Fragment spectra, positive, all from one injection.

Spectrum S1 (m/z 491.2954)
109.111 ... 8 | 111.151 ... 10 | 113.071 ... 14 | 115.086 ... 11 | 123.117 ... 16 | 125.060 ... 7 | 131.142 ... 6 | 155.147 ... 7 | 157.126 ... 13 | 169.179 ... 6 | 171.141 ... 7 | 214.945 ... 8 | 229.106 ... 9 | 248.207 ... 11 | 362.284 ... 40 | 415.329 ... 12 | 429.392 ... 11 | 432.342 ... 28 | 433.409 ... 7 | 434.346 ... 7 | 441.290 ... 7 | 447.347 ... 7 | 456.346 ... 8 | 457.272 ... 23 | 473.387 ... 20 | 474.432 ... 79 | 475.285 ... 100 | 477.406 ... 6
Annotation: Small ions: 125.060 C7H9O2+, 123.117 C9H15+, 113.071 C5H9N2O+. No confident formula. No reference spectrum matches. Retention 140 s.

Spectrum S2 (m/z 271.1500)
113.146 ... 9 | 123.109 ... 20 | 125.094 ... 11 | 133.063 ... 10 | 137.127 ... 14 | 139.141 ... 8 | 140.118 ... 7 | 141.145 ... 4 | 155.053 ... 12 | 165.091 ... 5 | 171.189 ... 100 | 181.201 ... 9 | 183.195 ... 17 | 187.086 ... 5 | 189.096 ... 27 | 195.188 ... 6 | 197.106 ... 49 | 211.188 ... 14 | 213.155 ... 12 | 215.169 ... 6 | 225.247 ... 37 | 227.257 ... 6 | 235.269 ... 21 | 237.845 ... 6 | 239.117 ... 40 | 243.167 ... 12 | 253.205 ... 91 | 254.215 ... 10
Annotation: Precursor loses C6H10O4 to 125.094. Small ions: 140.118 C7H14N3+. No confident formula. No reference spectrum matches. Retention 167 s.

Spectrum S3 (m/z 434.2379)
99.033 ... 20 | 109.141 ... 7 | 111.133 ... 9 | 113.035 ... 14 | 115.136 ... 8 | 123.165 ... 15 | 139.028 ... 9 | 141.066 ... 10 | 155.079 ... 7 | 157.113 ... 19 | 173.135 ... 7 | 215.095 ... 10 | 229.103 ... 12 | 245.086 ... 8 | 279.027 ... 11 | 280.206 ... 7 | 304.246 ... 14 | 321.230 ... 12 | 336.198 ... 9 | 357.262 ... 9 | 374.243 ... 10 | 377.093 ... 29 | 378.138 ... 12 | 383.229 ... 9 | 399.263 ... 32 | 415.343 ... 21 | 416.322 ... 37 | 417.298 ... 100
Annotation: Small ions: 141.066 C6H9N2O2+, 113.035 C4H5N2O2+. No confident formula. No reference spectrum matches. Retention 223 s.

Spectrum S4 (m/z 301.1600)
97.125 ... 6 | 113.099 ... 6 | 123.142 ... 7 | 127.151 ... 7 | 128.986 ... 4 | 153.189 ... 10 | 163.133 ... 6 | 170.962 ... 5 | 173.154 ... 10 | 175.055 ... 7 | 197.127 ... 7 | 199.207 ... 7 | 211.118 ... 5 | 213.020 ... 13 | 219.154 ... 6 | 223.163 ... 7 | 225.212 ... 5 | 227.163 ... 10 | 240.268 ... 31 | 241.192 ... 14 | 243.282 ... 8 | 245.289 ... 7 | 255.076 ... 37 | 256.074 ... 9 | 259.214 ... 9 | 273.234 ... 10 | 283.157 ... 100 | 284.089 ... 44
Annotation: Small ions: 163.133 C8H19O3+. No confident formula. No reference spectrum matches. Retention 234 s.

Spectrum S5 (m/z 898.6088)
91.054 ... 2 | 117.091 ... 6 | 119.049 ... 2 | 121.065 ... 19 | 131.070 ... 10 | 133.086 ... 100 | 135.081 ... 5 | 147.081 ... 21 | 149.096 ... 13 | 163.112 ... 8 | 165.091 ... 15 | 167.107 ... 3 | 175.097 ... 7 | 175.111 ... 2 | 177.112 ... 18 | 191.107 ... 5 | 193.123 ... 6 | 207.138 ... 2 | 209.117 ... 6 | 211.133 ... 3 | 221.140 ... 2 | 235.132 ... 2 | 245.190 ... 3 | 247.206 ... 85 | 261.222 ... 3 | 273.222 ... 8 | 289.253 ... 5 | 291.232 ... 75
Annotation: Tentatively CCCCCCCCCc1ccc(OCCOCCOCCOCCOCCOCCOCCOCCOCCOCCOCCOCCOCCOCCOCCO)cc1 or a related isomer (C45H84O16, [M+NH4]+). Retention 373 s.
Ranked candidates for C45H84O16 [M+NH4]+: 25% CCCCCCCCCc1ccc(OCCOCCOCCOCCOCCOCCOCCOCCOCCOCCOCCOCCOCCOCCOCCO)cc1; 4% CCCCCC(C)(CC)c1ccc(OCCOCCOCCOCCOCCOCCOCCOCCOCCOCCOCCOCCOCCOCCOCCO)cc1; 71% none of these
Assigned peaks: 117.091 C6H13O2+; 121.065 C8H9O+; 131.070 C6H11O3+; 133.086 C6H13O3+; 135.081 C9H11O+; 147.081 C10H11O+; 149.096 C10H13O+; 163.112 C11H15O+; 165.091 C10H13O2+; 175.097 C8H15O4+; 177.112 C8H17O4+; 191.107 C12H15O2+; 193.123 C12H17O2+; 209.117 C12H17O3+; 247.206 C17H27O+; 273.222 C19H29O+; 289.253 C20H33O+; 291.232 C19H31O2+

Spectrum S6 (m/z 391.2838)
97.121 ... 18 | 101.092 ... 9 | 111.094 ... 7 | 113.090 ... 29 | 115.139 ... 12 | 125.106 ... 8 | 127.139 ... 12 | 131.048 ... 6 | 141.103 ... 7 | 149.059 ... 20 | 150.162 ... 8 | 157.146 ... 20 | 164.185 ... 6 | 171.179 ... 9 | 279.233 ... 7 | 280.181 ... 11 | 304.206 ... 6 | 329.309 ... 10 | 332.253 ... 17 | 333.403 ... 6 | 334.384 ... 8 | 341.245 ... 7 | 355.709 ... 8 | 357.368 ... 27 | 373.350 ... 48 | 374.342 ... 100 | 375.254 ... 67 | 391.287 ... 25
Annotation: Ion formula probably C24H39O4+. This scan alone may not settle the call. Some main peaks are unassigned, so the spectrum may be mixed. Retention 429 s.

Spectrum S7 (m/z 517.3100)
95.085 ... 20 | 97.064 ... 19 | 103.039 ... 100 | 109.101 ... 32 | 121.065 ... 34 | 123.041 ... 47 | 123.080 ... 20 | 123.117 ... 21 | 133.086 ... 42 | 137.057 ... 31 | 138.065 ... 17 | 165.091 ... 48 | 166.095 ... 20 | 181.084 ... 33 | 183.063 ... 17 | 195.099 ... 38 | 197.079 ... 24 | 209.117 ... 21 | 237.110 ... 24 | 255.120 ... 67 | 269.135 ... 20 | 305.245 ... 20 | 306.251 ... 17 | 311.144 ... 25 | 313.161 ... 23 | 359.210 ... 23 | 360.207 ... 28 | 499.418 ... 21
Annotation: Small ions: 133.086 C6H13O3+, 123.117 C9H15+, 121.065 C8H9O+, 109.101 C8H13+, 103.039 C4H7O3+, 95.085 C7H11+. Possible markers: 133.086 (polyethylene glycol unit). No confident formula. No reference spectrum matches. Retention 435 s.

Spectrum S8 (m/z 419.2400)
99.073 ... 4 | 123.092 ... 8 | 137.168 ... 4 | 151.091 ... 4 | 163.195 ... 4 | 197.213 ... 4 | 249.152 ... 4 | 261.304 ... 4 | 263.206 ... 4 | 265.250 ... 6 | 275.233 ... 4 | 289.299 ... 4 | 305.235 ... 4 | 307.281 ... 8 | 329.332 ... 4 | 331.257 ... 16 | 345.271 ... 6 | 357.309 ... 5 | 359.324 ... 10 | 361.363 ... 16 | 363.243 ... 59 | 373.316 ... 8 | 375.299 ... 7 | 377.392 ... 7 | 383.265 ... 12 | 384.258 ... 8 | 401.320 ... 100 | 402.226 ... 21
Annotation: Ion formula probably C22H36NaO6+. Some main peaks are unassigned, so the spectrum may be mixed. Retention 439 s.

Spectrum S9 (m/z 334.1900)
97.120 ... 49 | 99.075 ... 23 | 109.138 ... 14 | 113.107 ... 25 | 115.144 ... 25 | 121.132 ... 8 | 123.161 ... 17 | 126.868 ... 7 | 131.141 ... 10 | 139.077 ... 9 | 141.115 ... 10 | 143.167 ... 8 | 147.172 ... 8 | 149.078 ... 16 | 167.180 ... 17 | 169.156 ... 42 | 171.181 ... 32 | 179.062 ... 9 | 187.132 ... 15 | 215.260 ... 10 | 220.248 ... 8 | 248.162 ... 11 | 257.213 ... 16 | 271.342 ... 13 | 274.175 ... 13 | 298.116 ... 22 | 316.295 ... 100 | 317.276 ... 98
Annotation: Small ions: 167.180 C12H23+, 113.107 C6H13N2+. No confident formula. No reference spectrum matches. Retention 923 s.

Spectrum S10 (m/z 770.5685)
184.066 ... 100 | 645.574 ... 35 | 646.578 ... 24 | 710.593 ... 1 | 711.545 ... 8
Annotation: Ion formula probably C43H81NO8P+. Retention 1113 s.

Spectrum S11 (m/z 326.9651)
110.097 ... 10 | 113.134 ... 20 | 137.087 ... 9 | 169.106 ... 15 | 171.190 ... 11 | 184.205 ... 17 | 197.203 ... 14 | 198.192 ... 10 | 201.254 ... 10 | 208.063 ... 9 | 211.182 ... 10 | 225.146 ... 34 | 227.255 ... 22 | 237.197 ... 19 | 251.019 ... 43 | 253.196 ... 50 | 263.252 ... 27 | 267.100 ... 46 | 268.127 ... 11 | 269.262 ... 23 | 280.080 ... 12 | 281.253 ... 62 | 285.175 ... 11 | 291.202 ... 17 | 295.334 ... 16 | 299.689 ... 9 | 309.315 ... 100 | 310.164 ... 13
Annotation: Small ions: 110.097 C7H12N+. No confident formula. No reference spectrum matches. Retention 1140 s.

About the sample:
Species: Homo sapiens
MS platform: LTQ Orbitrap Velos
Time: 0 h
Extract: chloroform/methanol lipid phase (MPLEx)
Treatment: Ebola virus infection
Material: hepatocarcinoma cell line cells
Method: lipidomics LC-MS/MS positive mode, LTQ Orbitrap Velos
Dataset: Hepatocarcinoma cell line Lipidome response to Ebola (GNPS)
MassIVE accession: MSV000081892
